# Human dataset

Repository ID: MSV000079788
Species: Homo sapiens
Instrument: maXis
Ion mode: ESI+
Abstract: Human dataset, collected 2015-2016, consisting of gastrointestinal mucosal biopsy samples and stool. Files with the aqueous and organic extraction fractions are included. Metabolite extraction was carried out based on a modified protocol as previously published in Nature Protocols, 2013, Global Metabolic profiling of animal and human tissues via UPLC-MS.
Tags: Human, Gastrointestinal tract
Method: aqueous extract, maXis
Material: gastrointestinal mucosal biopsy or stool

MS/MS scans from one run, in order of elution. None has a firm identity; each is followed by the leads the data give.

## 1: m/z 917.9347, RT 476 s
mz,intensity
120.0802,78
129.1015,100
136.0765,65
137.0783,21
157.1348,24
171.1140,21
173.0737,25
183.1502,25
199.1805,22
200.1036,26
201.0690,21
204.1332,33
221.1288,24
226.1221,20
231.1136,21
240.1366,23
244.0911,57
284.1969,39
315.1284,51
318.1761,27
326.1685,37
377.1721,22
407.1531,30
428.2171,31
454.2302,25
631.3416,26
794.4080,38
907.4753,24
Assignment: By mass alone: 136.0765 C8H10NO+, 120.0802 C8H10N+. Often a marker: 136.0765 (tyrosine immonium), 120.0802 (phenylalanine immonium); isomers are possible. No formula scored well. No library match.

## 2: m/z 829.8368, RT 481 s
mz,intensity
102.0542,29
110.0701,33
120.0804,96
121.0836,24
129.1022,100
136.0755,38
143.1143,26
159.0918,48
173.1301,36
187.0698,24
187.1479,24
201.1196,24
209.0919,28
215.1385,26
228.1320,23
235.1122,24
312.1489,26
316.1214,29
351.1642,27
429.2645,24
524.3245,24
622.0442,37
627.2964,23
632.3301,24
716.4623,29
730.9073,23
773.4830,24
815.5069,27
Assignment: By mass alone: 120.0804 C8H10N+, 102.0542 C4H8NO2+. Often a marker: 120.0804 (phenylalanine immonium); isomers are possible. No formula scored well. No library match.

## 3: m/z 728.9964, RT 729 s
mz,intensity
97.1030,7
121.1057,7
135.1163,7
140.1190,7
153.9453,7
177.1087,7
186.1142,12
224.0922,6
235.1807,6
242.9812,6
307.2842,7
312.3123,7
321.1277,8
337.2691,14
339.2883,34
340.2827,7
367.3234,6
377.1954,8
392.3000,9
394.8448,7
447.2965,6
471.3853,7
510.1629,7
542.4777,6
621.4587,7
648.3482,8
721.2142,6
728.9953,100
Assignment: By mass alone: 135.1163 C10H15+. No formula scored well. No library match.

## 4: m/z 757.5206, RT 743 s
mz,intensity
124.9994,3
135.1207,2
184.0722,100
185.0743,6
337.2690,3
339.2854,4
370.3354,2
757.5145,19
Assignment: A weak lead: SM 39:9;O2, C44H73N2O6P, [M+H]+. (p = 0.57).
Peaks: 184.0722 C5H15NO4P+
